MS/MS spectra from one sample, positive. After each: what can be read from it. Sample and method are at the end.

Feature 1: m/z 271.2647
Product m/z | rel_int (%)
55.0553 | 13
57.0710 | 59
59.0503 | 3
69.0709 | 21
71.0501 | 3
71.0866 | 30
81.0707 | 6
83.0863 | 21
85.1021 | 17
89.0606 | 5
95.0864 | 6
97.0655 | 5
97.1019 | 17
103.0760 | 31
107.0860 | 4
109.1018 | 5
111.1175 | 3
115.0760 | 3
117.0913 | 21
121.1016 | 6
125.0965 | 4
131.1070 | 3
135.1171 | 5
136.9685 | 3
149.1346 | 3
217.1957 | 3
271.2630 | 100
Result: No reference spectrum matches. No formula scored well. Fragments with one fitting formula: 115.0760 C6H11O2+, 111.1175 C8H15+, 103.0760 C5H11O2+, 97.1019 C7H13+, 89.0606 C4H9O2+, 85.1021 C6H13+, 83.0863 C6H11+, 71.0866 C5H11+, 71.0501 C4H7O+, 69.0709 C5H9+. tR 3648 s.

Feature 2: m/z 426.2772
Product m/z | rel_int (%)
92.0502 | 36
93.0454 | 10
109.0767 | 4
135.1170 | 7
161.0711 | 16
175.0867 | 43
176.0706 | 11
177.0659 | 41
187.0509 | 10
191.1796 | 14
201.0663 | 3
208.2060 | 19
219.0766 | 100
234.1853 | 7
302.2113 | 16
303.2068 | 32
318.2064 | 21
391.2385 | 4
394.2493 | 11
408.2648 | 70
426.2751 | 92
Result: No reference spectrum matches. No formula scored well. Fragments with one fitting formula: 135.1170 C10H15+, 93.0454 C5H5N2+, 92.0502 C6H6N+. tR 3647 s.

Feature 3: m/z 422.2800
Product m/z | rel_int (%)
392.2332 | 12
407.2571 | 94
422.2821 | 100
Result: Ion formula probably C26H36N3O2+. This scan alone may not settle the call. tR 3651 s.

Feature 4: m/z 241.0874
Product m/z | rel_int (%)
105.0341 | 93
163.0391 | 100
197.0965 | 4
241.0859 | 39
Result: Tentatively methyl 4-benzoylbenzoate, COC(=O)c1ccc(C(=O)c2ccccc2)cc1 (C15H12O3, [M+H]+). Confidence 0.51. tR 3646 s.
Candidates for C15H12O3 [M+H]+, with the chance of each: methyl 4-benzoylbenzoate, COC(=O)c1ccc(C(=O)c2ccccc2)cc1 0.51 | Cc1cc2ooc2c(C(=O)c2ccccc2)c1C 0.03 | something else 0.46
Peak assignments: m/z 241.0859 C15H13O3+ precursor | m/z 163.0391 C9H7O3+ loss of C6H6 | m/z 105.0341 C7H5O+

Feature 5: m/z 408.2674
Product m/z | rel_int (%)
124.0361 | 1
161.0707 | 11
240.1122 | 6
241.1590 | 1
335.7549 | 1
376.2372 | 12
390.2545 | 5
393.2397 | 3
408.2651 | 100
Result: Ion formula probably C25H34N3O2+. This scan alone may not settle the call. tR 3649 s.

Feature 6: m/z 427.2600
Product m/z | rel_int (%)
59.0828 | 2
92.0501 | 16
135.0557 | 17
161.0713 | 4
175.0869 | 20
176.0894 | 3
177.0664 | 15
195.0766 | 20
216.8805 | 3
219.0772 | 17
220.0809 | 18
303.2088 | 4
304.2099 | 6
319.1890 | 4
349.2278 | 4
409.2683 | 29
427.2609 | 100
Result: Likely formula C25H34N2O4 ([M+H]+, ion C25H35N2O4+). This scan alone may not settle the call. Confidence 0.80. tR 3651 s.
Peak assignments: m/z 427.2609 C25H35N2O4+ precursor | m/z 349.2278 C20H31NO4+• | m/z 303.2088 C18H27N2O2+ | m/z 219.0772 C11H11N2O3+ | m/z 177.0664 C9H9N2O2+ | m/z 175.0869 C10H11N2O+ | m/z 161.0713 C9H9N2O+ | m/z 135.0557 C7H7N2O+ | m/z 92.0501 C6H6N+

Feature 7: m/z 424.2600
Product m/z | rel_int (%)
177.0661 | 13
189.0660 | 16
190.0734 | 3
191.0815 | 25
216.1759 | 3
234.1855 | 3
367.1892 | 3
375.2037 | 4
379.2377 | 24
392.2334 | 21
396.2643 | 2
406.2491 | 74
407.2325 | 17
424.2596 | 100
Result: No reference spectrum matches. No formula scored well. Losses from the precursor: H2O to 406.2491, CH4O to 392.2334. tR 3647 s.

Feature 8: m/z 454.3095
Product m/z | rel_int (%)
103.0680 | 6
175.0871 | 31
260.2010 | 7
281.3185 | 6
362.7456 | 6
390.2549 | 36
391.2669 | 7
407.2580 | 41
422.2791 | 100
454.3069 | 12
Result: Ion formula probably C27H40N3O3+. Confidence 0.77. tR 3646 s.
Peak assignments: m/z 454.3069 C27H40N3O3+ precursor | m/z 407.2580 C25H33N3O2+• | m/z 390.2549 C25H32N3O+ loss of C2H8O2 | m/z 175.0871 C10H11N2O+

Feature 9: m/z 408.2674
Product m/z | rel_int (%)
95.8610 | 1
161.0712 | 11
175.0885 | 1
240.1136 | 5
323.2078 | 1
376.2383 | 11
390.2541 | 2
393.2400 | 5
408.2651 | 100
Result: Ion formula probably C25H34N3O2+. This scan alone may not settle the call. tR 3647 s.

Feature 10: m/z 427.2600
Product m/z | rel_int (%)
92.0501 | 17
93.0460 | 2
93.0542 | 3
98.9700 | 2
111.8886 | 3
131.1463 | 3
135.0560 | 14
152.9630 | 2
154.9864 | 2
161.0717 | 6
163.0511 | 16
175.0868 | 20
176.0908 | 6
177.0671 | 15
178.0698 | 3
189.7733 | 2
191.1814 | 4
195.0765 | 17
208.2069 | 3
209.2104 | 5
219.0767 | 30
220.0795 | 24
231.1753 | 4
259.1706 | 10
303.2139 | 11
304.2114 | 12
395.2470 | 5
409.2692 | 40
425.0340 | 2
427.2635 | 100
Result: Composition C25H35N2O4+; not identified further. This scan alone may not settle the call. tR 3649 s.

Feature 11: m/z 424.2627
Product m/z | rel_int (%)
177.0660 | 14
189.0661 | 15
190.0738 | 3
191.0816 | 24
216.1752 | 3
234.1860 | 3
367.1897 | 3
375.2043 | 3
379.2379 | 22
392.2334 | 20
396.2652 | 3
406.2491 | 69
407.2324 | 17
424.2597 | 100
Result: Ion formula probably C25H34N3O3+. This scan alone may not settle the call. tR 3650 s.

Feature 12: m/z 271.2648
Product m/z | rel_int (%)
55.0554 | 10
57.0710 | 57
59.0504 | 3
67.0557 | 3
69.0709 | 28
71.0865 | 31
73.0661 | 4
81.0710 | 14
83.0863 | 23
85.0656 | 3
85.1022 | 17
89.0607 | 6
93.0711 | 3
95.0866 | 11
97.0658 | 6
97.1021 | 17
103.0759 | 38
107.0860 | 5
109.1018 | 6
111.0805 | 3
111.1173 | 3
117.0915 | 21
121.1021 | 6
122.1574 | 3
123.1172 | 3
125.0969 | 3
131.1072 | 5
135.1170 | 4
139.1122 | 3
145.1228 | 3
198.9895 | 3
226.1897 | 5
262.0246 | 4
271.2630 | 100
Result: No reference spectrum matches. No formula scored well. Fragments with one fitting formula: 131.1072 C7H15O2+, 117.0915 C6H13O2+, 111.1173 C8H15+, 103.0759 C5H11O2+, 97.1021 C7H13+, 89.0607 C4H9O2+, 85.1022 C6H13+, 85.0656 C5H9O+, 83.0863 C6H11+, 71.0865 C5H11+, 69.0709 C5H9+. tR 3650 s.

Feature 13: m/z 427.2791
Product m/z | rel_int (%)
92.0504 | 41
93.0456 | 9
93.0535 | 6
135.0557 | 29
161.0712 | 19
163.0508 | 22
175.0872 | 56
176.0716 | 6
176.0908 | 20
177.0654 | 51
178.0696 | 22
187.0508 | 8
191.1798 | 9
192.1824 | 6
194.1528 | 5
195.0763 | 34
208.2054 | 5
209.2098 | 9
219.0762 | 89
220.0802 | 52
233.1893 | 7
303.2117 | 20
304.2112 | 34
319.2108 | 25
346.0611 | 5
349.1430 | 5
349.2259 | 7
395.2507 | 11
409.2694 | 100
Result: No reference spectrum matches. No formula scored well. Losses from the precursor: H2O to 409.2694. Fragments with one fitting formula: 93.0456 C5H5N2+, 92.0504 C6H6N+. tR 3649 s.

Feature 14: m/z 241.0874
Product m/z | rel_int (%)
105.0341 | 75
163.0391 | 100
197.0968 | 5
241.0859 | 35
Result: Tentatively methyl 4-benzoylbenzoate, COC(=O)c1ccc(C(=O)c2ccccc2)cc1 (C15H12O3, [M+H]+). Confidence 0.51. tR 3647 s.
Candidates for C15H12O3 [M+H]+, with the chance of each: methyl 4-benzoylbenzoate, COC(=O)c1ccc(C(=O)c2ccccc2)cc1 0.51 | Cc1cc2ooc2c(C(=O)c2ccccc2)c1C 0.03 | something else 0.46
Peak assignments: m/z 241.0859 C15H13O3+ precursor | m/z 197.0968 C14H13O+ loss of CO2 | m/z 163.0391 C9H7O3+ loss of C6H6 | m/z 105.0341 C7H5O+

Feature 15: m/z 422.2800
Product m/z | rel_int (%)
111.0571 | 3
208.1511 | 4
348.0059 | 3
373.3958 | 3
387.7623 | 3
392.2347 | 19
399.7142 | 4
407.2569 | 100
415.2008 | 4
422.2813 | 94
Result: Ion formula probably C26H36N3O2+. This scan alone may not settle the call. tR 3649 s.

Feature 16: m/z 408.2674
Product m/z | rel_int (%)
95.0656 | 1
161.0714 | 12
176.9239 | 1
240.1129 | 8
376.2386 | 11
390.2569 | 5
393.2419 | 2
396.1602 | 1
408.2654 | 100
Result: Ion formula probably C25H34N3O2+. This scan alone may not settle the call. tR 3650 s.

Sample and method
Organism or sample type: Streptomyces coelicolor
MS platform: Diones UltiMate 3000
Preparation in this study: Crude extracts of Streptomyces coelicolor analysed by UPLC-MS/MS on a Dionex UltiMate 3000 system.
Data set: Streptomyces data August 2019
Tags: Streptomyces
